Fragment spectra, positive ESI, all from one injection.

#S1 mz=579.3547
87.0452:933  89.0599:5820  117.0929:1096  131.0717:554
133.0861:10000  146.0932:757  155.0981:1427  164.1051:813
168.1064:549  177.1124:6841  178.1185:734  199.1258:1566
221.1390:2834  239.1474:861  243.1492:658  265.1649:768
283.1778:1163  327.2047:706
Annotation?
Fragments with one fitting formula: 117.0929 C6H13O2+, 89.0599 C4H9O2+, 87.0452 C4H7O2+. Possible markers: 89.0599 (polyethylene glycol unit). No confident formula. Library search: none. Observed at 3.9 min.

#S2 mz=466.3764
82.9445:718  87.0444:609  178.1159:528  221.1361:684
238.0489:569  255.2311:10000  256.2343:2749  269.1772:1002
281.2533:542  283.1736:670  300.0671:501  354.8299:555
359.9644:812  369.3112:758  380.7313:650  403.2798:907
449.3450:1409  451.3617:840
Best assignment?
[M+NH4]+ of C24H48O7; a weak lead is CCCCCCCCCCCCCC(=O)OCCOCCOCCOCCOCCO or something close to it. Likely class: Fatty Acyls. A better scan would help confirm this. Observed at 7.0 min.
Peak assignments: 449.3450 C24H49O7+ (loss of NH3); 283.1736 C12H27O7+ (loss of C12H25N); 255.2311 C16H31O2+; 87.0444 C4H7O2+
Chance of each structure for C24H48O7 [M+NH4]+: CCCCCCCCCCCCCC(=O)OCCOCCOCCOCCOCCO 0.61; other 0.39

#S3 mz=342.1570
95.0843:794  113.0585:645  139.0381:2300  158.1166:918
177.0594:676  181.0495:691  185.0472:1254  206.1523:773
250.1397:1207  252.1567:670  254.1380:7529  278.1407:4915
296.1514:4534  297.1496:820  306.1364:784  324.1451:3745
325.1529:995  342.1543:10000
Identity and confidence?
Precursor loses H2O to 324.1451, 2 H2O to 306.1364, CH2O2 to 296.1514, CH2O2 + H2O to 278.1407. Candidate ion formulas, none certain: C16H24NO7+ (86% of fragment height). If right, neutral C16H23NO7, [M+H]+. Assuming C16H24NO7+: fragment formulas: 324.1451 C16H22NO6+, 306.1364 C16H20NO5+, 296.1514 C15H22NO5+, 278.1407 C15H20NO4+, 254.1380 C13H20NO4+, 206.1523 C13H20NO+, 181.0495 C9H9O4+, 158.1166 C8H16NO2+, 139.0381 C7H7O3+, 113.0585 C6H9O2+, 95.0843 C7H11+. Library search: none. Observed at 2.5 min.

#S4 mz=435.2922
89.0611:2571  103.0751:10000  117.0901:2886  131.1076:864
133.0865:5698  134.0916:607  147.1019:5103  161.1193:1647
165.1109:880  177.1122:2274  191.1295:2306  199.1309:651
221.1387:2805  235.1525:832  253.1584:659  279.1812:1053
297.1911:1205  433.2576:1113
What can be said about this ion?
Fragments with one fitting formula: 89.0611 C4H9O2+. Possible markers: 89.0611 (polyethylene glycol unit). Candidate ion formulas, none certain: C22H43O8+ (85% of fragment height). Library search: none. Observed at 4.4 min.

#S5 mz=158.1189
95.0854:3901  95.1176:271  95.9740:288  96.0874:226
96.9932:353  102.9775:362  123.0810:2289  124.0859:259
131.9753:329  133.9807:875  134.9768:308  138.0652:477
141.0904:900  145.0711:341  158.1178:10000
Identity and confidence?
Precursor loses H2O + NH3 to 123.0810. Candidate ion formulas, none certain: C8H16NO2+ (40% of fragment height). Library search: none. Observed at 3.2 min.

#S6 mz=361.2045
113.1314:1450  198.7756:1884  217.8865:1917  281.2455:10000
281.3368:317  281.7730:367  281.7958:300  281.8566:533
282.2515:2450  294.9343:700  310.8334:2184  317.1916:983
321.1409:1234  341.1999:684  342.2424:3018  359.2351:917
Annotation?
Precursor loses SO3 to 281.2455. Fragments with one fitting formula: 113.1314 C8H17+. No confident formula. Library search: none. Observed at 6.7 min.

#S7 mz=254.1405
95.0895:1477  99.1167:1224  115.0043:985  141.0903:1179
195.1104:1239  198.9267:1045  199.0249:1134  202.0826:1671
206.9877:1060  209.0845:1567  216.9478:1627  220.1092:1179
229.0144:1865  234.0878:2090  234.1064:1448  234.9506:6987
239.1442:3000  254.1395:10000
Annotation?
Precursor loses C2H7N to 209.0845. Fragments with one fitting formula: 99.1167 C7H15+. No confident formula. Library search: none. Observed at 3.0 min.

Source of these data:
Organism or sample type: Homo sapiens
Mass spectrometer: maXis
Study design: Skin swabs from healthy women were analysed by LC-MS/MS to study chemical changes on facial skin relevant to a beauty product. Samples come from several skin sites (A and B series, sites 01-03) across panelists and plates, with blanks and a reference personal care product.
Sample metadata: method: C18 reverse phase, ESI positive, maXis; extract: ethanol-water 1:1; material: facial skin swab; clinical group: healthy
Data set: Shiseido skin samples
Repository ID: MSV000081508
